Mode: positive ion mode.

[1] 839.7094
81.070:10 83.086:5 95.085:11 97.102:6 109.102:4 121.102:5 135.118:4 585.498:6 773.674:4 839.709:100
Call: Ion formula probably C52H96NaO6+. Observed at 8.5 min.
Peak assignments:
m/z 81.070 C6H9+
m/z 83.086 C6H11+
m/z 95.085 C7H11+
m/z 97.102 C7H13+
m/z 109.102 C8H13+
m/z 121.102 C9H13+
m/z 135.118 C10H15+
m/z 839.709 precursor

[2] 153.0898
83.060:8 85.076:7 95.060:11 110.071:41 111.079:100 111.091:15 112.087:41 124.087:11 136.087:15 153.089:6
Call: Ion formula probably C5H9N6+. Possibly formed in the source. Observed at 8.5 min.

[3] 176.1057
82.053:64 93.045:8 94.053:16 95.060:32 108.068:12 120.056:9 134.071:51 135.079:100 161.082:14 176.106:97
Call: Ion formula probably C11H14NO+. Another ion of the same compound would help confirm this. Estimated probability 0.60. Observed at 8.5 min.
Peak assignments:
m/z 135.079 C9H11O+
m/z 176.106 precursor

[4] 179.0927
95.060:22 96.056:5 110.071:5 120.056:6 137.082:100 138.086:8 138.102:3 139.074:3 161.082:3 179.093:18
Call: C8H11N4O+; most likely C8H10N4O as [M+H]+. No structure assigned. Estimated probability 0.83. Observed at 8.5 min.
Peak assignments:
m/z 95.060 C5H7N2+
m/z 96.056 C4H6N3+
m/z 110.071 C5H8N3+
m/z 120.056 C6H6N3+
m/z 137.082 C6H9N4+
m/z 179.093 precursor

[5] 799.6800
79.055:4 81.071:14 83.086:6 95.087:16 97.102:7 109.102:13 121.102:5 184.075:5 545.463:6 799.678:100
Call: By mass alone: 121.102 C9H13+, 109.102 C8H13+, 97.102 C7H13+, 95.087 C7H11+, 83.086 C6H11+, 81.071 C6H9+. No confident formula. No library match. Observed at 8.5 min.

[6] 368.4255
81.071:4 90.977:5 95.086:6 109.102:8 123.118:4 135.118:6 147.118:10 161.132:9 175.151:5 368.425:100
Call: Ion formula probably C25H54N+. The call may need more than this one scan. Observed at 8.5 min.

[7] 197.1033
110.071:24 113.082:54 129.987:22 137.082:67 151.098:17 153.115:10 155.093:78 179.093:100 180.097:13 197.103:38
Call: C8H13N4O2+; most likely C8H12N4O2 as [M+H]+. No structure assigned. Estimated probability 0.87. Observed at 8.5 min.
Peak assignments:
m/z 110.071 C5H8N3+
m/z 113.082 C4H9N4+
m/z 137.082 C6H9N4+
m/z 151.098 C7H11N4+
m/z 153.115 C7H13N4+
m/z 155.093 C6H11N4O+
m/z 179.093 C8H11N4O+
m/z 197.103 precursor

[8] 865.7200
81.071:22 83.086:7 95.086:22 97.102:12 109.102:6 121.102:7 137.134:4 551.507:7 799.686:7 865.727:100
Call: Ion formula probably C54H98NaO6+. Observed at 8.6 min.
Peak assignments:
m/z 81.071 C6H9+
m/z 83.086 C6H11+
m/z 95.086 C7H11+
m/z 97.102 C7H13+
m/z 109.102 C8H13+
m/z 121.102 C9H13+
m/z 137.134 C10H17+
m/z 865.727 precursor

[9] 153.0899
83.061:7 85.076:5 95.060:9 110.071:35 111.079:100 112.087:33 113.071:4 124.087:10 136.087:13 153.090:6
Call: Mass differences fit C2H2O to 111.079. Candidate ion formulas, none certain: C9H13O2+, score 0.77. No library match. Observed at 8.6 min.

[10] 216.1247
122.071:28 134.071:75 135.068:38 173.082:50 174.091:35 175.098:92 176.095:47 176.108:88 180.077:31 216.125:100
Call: No confident formula. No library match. Observed at 8.6 min.

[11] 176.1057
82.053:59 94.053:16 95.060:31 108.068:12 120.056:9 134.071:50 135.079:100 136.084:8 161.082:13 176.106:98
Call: Ion formula probably C11H14NO+. Another ion of the same compound would help confirm this. Estimated probability 0.53. Observed at 8.6 min.
Peak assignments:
m/z 135.079 C9H11O+
m/z 176.106 precursor

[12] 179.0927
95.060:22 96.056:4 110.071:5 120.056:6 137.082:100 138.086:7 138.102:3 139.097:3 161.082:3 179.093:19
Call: C8H11N4O+; most likely C8H10N4O as [M+H]+. No structure assigned. Estimated probability 0.83. Observed at 8.6 min.
Peak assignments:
m/z 95.060 C5H7N2+
m/z 96.056 C4H6N3+
m/z 110.071 C5H8N3+
m/z 120.056 C6H6N3+
m/z 137.082 C6H9N4+
m/z 179.093 precursor

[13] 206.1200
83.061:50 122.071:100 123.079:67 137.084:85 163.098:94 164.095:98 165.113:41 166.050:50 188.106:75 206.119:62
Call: No confident formula. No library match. Observed at 8.6 min.

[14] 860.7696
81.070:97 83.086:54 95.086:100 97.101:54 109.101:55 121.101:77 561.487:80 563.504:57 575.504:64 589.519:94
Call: The ion is C54H102NO6+. Class: Glycerolipids. A better scan would help confirm this. Estimated probability 0.96. Observed at 8.6 min.
Peak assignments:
m/z 81.070 C6H9+
m/z 83.086 C6H11+
m/z 95.086 C7H11+
m/z 97.101 C7H13+
m/z 109.101 C8H13+
m/z 121.101 C9H13+
m/z 561.487 C36H65O4+
m/z 563.504 C36H67O4+
m/z 575.504 C37H67O4+
m/z 589.519 C38H69O4+

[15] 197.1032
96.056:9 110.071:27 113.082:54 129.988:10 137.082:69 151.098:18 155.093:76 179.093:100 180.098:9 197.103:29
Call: C8H13N4O2+; most likely C8H12N4O2 as [M+H]+. No structure assigned. Estimated probability 0.87. Observed at 8.6 min.
Peak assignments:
m/z 96.056 C4H6N3+
m/z 110.071 C5H8N3+
m/z 113.082 C4H9N4+
m/z 137.082 C6H9N4+
m/z 151.098 C7H11N4+
m/z 155.093 C6H11N4O+
m/z 179.093 C8H11N4O+
m/z 197.103 precursor

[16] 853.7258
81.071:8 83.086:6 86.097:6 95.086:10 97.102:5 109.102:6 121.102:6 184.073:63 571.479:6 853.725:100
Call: By mass alone: 121.102 C9H13+, 109.102 C8H13+, 97.102 C7H13+, 86.097 C5H12N+, 83.086 C6H11+, 81.071 C6H9+. No confident formula. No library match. Observed at 8.7 min.

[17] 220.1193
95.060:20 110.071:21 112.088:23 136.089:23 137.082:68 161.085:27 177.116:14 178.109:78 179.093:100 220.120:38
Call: Ion formula probably C10H14N5O+. Estimated probability 0.88. Observed at 8.7 min.
Peak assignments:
m/z 95.060 C5H7N2+
m/z 110.071 C5H8N3+
m/z 137.082 C6H9N4+
m/z 178.109 C8H12N5+
m/z 179.093 C8H11N4O+
m/z 220.120 precursor

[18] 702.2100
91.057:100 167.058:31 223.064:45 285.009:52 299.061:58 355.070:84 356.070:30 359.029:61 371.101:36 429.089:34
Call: Reads as siloxane background ion. Estimated probability 0.95. Observed at 8.7 min.

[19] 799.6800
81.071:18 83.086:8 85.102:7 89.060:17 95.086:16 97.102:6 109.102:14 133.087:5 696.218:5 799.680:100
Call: By mass alone: 109.102 C8H13+, 97.102 C7H13+, 95.086 C7H11+, 89.060 C4H9O2+, 85.102 C6H13+, 83.086 C6H11+, 81.071 C6H9+. Possible markers: 89.060 (polyethylene glycol unit). No confident formula. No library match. Observed at 8.7 min.

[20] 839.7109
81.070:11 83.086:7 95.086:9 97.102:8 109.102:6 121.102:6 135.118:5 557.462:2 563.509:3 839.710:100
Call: Ion formula probably C52H96NaO6+. Observed at 8.7 min.
Peak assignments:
m/z 81.070 C6H9+
m/z 83.086 C6H11+
m/z 95.086 C7H11+
m/z 97.102 C7H13+
m/z 109.102 C8H13+
m/z 121.102 C9H13+
m/z 135.118 C10H15+
m/z 557.462 C36H61O4+
m/z 563.509 C36H67O4+
m/z 839.710 precursor

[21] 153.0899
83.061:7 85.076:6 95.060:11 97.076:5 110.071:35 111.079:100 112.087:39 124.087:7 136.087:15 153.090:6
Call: Mass differences fit C2H2O to 111.079. Candidate ion formulas, none certain: C9H13O2+, score 0.78. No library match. Observed at 8.7 min.

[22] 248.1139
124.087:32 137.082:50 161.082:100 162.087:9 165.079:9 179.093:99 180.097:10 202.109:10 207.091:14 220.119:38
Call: Ion formula probably C11H14N5O2+. Estimated probability 0.61. Observed at 8.7 min.
Peak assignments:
m/z 124.087 C6H10N3+
m/z 137.082 C6H9N4+
m/z 161.082 C8H9N4+
m/z 179.093 C8H11N4O+
m/z 202.109 C10H12N5+
m/z 220.119 C10H14N5O+

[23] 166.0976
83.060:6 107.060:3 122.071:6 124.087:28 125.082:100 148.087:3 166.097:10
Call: C8H12N3O+; most likely C8H11N3O as [M+H]+. No structure assigned. A better scan would help confirm this. Estimated probability 0.80. Observed at 8.7 min.
Structure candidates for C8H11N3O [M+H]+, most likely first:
7% N-(2,5-dimethylpyrimidin-4-yl)acetamide, CC(=O)Nc1nc(C)ncc1C (in silico)
3% CC(=O)Nc1cnc(C)nc1C (in silico)
3% CC(=O)Nc1nc(C)cnc1C (in silico)
87% other
Peak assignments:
m/z 83.060 C4H7N2+
m/z 122.071 C6H8N3+
m/z 124.087 C6H10N3+
m/z 166.097 precursor

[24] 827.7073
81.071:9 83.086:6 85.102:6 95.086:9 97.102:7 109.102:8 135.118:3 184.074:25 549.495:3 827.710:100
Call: By mass alone: 135.118 C10H15+, 109.102 C8H13+, 97.102 C7H13+, 95.086 C7H11+, 85.102 C6H13+, 83.086 C6H11+, 81.071 C6H9+. No confident formula. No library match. Observed at 8.7 min.

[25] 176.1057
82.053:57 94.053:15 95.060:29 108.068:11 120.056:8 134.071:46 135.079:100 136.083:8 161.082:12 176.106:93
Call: Ion formula probably C11H14NO+. Another ion of the same compound would help confirm this. Estimated probability 0.58. Observed at 8.7 min.
Peak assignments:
m/z 135.079 C9H11O+
m/z 176.106 precursor

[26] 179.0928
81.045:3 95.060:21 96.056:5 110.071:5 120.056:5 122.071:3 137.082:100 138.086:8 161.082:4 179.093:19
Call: C8H11N4O+; most likely C8H10N4O as [M+H]+. No structure assigned. Estimated probability 0.83. Observed at 8.7 min.
Peak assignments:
m/z 95.060 C5H7N2+
m/z 96.056 C4H6N3+
m/z 110.071 C5H8N3+
m/z 120.056 C6H6N3+
m/z 137.082 C6H9N4+
m/z 179.093 precursor

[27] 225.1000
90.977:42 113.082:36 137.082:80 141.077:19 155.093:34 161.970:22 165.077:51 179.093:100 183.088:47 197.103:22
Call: C9H13N4O3+; most likely C9H12N4O3 as [M+H]+. No structure assigned. Estimated probability 0.76. Observed at 8.7 min.
Peak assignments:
m/z 113.082 C4H9N4+
m/z 137.082 C6H9N4+
m/z 141.077 C5H9N4O+
m/z 155.093 C6H11N4O+
m/z 165.077 C7H9N4O+
m/z 179.093 C8H11N4O+
m/z 183.088 C7H11N4O2+
m/z 197.103 C8H13N4O2+

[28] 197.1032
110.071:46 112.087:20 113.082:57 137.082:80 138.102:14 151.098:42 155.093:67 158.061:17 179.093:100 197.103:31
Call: C8H13N4O2+; most likely C8H12N4O2 as [M+H]+. No structure assigned. Estimated probability 0.87. Observed at 8.7 min.
Peak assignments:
m/z 110.071 C5H8N3+
m/z 112.087 C5H10N3+
m/z 113.082 C4H9N4+
m/z 137.082 C6H9N4+
m/z 138.102 C7H12N3+
m/z 151.098 C7H11N4+
m/z 155.093 C6H11N4O+
m/z 179.093 C8H11N4O+
m/z 197.103 precursor

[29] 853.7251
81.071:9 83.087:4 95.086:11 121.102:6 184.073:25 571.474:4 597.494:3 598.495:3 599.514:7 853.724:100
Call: By mass alone: 121.102 C9H13+, 83.087 C6H11+, 81.071 C6H9+. No confident formula. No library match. Observed at 8.8 min.

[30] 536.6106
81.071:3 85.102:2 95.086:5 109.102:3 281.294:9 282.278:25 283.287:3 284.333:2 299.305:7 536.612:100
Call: By mass alone: 109.102 C8H13+, 85.102 C6H13+, 81.071 C6H9+. No confident formula. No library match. Observed at 8.8 min.

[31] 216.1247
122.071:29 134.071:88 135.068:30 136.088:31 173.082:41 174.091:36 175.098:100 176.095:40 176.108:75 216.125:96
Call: No confident formula. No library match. Observed at 8.8 min.

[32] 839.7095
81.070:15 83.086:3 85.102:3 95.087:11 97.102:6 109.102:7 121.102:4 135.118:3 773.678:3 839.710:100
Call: Ion formula probably C52H96NaO6+. Observed at 8.8 min.
Peak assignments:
m/z 81.070 C6H9+
m/z 83.086 C6H11+
m/z 85.102 C6H13+
m/z 95.087 C7H11+
m/z 97.102 C7H13+
m/z 109.102 C8H13+
m/z 121.102 C9H13+
m/z 135.118 C10H15+
m/z 839.710 precursor

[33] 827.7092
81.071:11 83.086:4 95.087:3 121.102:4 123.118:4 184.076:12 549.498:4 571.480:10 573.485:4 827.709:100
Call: By mass alone: 123.118 C9H15+, 121.102 C9H13+, 95.087 C7H11+, 83.086 C6H11+, 81.071 C6H9+. No confident formula. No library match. Observed at 8.8 min.

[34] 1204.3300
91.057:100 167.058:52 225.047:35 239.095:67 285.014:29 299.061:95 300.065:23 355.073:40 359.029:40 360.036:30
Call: Reads as siloxane background ion. Estimated probability 0.95. Observed at 8.8 min.

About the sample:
Mass spectrometer: Q Exactive
Run type: blank
Dataset: hair follicles propimycin detection
